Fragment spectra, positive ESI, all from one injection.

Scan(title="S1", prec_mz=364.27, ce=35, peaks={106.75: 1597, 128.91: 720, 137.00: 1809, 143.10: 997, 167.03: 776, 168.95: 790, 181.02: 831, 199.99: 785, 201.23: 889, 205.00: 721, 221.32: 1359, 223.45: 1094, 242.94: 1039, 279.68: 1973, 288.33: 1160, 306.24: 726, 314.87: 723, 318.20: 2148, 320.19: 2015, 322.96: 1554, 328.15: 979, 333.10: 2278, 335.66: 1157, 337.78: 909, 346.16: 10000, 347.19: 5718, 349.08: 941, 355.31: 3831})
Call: Tentative composition C18H38NO6+. This spectrum alone may not be enough to confirm it. Observed at 4768 s.

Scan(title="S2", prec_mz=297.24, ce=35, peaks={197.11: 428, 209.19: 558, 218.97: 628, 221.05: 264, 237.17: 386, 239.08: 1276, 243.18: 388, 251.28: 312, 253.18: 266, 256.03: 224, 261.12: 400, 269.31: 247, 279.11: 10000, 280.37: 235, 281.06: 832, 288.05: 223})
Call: Tentative composition C18H33O3+. This spectrum alone may not be enough to confirm it. Observed at 4831 s.

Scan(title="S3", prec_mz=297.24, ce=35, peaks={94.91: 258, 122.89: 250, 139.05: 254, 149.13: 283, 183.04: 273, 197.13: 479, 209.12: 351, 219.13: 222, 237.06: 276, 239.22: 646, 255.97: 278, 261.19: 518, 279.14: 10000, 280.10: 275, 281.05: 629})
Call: Tentative composition C18H33O3+. This spectrum alone may not be enough to confirm it. Observed at 4776 s.

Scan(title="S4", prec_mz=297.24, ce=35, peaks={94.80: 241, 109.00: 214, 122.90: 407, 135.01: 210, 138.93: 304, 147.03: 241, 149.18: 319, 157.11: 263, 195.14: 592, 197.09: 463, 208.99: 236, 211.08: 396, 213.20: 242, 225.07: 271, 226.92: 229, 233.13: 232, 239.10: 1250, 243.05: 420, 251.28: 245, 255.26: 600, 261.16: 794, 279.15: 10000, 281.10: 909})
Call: Tentative composition C18H33O3+. This spectrum alone may not be enough to confirm it. Observed at 4734 s.

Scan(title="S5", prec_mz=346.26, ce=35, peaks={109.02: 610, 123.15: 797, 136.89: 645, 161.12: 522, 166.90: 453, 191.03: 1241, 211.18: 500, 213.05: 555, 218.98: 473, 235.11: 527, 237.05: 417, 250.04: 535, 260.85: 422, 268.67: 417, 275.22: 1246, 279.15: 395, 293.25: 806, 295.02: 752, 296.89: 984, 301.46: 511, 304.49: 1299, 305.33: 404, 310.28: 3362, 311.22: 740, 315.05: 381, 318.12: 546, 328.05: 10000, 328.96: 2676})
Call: Tentative composition C18H36NO5+. This spectrum alone may not be enough to confirm it. Observed at 4774 s.

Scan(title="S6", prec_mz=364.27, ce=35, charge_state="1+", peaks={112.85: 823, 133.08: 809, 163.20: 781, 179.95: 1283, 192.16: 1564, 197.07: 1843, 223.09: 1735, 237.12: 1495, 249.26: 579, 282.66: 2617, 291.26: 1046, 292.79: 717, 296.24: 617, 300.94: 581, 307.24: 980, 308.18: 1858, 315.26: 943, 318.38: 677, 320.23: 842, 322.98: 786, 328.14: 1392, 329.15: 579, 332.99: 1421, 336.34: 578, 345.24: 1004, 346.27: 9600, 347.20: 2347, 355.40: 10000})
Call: Tentative composition C18H38NO6+. This spectrum alone may not be enough to confirm it. Observed at 4824 s.

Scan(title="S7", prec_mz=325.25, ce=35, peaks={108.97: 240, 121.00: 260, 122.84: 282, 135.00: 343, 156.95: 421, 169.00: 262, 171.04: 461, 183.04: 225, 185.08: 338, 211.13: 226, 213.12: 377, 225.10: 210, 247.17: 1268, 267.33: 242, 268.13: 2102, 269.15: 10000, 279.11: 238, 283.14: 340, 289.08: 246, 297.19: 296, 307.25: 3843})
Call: Tentative composition C23H33O+. This spectrum alone may not be enough to confirm it. Observed at 4829 s.

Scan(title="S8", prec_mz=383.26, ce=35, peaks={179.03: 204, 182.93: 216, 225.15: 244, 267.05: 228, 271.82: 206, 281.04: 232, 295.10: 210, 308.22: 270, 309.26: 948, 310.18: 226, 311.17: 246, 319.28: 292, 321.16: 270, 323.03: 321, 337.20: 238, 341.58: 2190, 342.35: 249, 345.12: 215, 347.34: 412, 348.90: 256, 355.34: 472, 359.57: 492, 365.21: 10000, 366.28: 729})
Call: Tentative composition C25H35O3+. This spectrum alone may not be enough to confirm it. Observed at 4762 s.

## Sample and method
Instrument: LTQ-FT (Thermo Fisher Scientific)
Sample: blank injection
Title: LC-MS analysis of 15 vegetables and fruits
